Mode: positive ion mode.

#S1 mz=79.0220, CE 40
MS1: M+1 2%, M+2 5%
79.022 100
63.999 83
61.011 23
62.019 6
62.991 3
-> Best ion formula, uncertain: C2H7OS+. Estimated probability 0.90. It comes off at 91 s.
Ranked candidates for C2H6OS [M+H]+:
Dimethyl sulfoxide, C[S+](C)[O-]: 0.27
2-Mercaptoethanol, OCCS: 0.04
other: 0.69
Annotated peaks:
79.022 = C2H7OS+ precursor
61.011 = C2H5S+ (H2O lost)

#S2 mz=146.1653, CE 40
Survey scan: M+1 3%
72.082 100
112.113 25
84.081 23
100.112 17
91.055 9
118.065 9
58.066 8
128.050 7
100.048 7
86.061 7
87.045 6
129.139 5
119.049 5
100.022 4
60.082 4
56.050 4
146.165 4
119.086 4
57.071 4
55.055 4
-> Likely spermidine, NCCCCNCCCN or a close isomer (C7H19N3, [M+H]+). Likely class: Organonitrogen compounds. Estimated probability 0.77. It comes off at 88 s.
Ranked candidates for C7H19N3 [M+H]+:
spermidine, NCCCCNCCCN: 0.44
other: 0.56
Annotated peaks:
146.165 = C7H20N3+ precursor
129.139 = C7H17N2+ (NH3 lost)
100.112 = C6H14N+ (CH6N2 lost)
72.082 = C4H10N+ (C3H10N2 lost)
60.082 = C3H10N+ (C4H10N2 lost)
58.066 = C3H8N+ (C4H12N2 lost)
56.050 = C3H6N+ (C4H14N2 lost)

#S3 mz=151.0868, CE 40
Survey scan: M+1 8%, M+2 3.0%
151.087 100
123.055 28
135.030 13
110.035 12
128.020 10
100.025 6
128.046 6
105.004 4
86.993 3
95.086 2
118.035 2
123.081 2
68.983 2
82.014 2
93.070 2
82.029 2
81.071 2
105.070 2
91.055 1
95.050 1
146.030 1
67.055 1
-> Composition C8H11N2O+; not identified further. It comes off at 87 s.

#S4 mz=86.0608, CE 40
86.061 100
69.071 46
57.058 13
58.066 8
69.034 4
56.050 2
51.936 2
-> Low-mass fragments fit 69.034 C4H5O+, 58.066 C3H8N+, 56.050 C3H6N+. The spectrum may be mixed. It comes off at 86 s.

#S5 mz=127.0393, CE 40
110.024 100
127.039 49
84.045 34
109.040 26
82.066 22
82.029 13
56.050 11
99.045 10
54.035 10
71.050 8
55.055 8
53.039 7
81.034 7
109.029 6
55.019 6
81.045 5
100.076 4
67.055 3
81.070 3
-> Composition C6H7O3+; not identified further. This scan alone may not settle the call. The spectrum may be mixed. It comes off at 86 s.

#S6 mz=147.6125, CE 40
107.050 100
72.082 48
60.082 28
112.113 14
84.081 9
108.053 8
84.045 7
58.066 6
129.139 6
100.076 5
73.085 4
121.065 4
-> Unknown. The spectrum may be mixed. It comes off at 89 s.

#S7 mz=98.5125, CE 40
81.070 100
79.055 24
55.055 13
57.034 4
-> No confident match or formula. The spectrum may be mixed. It comes off at 88 s.

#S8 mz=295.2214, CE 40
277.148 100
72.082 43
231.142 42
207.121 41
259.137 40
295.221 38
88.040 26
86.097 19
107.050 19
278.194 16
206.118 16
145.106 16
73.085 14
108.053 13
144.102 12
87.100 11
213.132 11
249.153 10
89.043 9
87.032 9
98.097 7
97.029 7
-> Low-mass fragments fit 98.097 C6H12N+, 88.040 C3H6NO2+, 86.097 C5H12N+, 72.082 C4H10N+. Often a marker: 86.097 (leucine or isoleucine immonium); isomers are possible. The spectrum may be mixed. It comes off at 89 s.

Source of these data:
Organism: Mus musculus
MS platform: ABI Sciex 5600 TripleTOF
Preparation in this study: Feces thawed on ice, homogenized in methanol/water (80:20), centrifuged, filtered; reversed-phase UPLC BEH C18 with ABI Sciex 5600 TripleTOF.
Study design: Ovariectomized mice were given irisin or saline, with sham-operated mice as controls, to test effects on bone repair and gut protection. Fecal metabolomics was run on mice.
Sample: treatment: ovariectomy plus saline injection; material: Feces; chromatography: Reversed phase; ACQUITY UPLC BEH C18 (100 x 2.1mm,1.7um); sample source: feces
Study: Irisin promotes bone tissue repair and intestinal protection in osteoporotic mice
Accession: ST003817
